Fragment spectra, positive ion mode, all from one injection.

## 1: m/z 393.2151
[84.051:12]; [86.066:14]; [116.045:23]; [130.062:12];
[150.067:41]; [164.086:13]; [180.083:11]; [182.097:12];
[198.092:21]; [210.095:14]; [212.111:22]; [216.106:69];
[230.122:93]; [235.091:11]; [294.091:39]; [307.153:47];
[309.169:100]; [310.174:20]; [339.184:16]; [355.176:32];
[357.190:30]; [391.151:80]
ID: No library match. No formula scored well. Precursor loses 3 H2O to 339.184. RT = 92 s

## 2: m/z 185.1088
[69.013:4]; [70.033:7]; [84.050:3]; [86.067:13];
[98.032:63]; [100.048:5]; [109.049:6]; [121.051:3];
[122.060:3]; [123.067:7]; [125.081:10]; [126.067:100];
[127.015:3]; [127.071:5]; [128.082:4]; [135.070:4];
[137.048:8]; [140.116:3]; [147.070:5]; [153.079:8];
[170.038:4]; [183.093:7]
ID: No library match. No formula scored well. RT = 52 s

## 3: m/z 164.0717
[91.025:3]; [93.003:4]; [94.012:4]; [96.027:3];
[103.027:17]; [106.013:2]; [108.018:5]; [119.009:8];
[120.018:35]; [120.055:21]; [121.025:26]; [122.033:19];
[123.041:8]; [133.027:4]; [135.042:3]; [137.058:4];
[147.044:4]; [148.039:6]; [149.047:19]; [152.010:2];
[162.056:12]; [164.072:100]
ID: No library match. No formula scored well. Precursor loses NH3 to 147.044. RT = 32 s

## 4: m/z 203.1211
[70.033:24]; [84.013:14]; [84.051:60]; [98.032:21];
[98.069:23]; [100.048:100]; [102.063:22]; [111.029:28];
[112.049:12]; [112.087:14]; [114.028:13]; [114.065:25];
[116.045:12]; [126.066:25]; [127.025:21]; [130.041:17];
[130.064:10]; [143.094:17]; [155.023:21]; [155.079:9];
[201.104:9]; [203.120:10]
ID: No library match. No formula scored well. RT = 23 s

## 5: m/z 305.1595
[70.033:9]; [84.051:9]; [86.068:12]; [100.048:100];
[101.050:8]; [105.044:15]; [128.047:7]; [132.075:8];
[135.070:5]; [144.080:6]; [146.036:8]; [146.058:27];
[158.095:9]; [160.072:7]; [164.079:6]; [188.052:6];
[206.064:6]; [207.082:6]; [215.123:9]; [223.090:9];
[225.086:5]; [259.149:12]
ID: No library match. No formula scored well. By mass alone: 144.080 C10H10N+, 105.044 C6H5N2+. RT = 72 s

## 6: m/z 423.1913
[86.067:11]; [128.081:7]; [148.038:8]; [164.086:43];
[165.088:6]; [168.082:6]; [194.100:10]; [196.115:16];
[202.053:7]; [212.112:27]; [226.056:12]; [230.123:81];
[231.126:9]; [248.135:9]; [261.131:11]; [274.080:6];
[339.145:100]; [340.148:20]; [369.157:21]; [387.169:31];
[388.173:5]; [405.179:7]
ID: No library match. No formula scored well. Precursor loses 2 H2O to 387.169, 3 H2O to 369.157. By mass alone: 168.082 C12H10N+, 128.081 C5H10N3O+. RT = 30 s

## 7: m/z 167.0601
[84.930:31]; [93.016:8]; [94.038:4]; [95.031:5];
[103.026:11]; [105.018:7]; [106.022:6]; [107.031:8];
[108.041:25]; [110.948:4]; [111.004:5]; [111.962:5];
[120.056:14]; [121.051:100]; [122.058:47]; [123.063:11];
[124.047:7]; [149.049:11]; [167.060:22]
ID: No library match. No formula scored well. Precursor loses H2O to 149.049. RT = 89 s

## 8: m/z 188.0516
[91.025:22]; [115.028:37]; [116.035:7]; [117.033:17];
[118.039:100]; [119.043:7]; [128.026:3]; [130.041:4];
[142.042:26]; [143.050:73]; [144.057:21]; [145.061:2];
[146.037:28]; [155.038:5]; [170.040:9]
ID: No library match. No formula scored well. RT = 56 s

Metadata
Organism: Amycolatopsis sp. AA4
Mass spectrometer: impact HD
Genome: CP024894
Method: C18 reversed phase, positive ESI, Q-TOF (impact HD)
Medium: ISP2 agar
Strain: AA4
Time: 4 days
Extract: 50% methanol in water
Study: Amycolatopsis sp AA4 - small dataset
Repository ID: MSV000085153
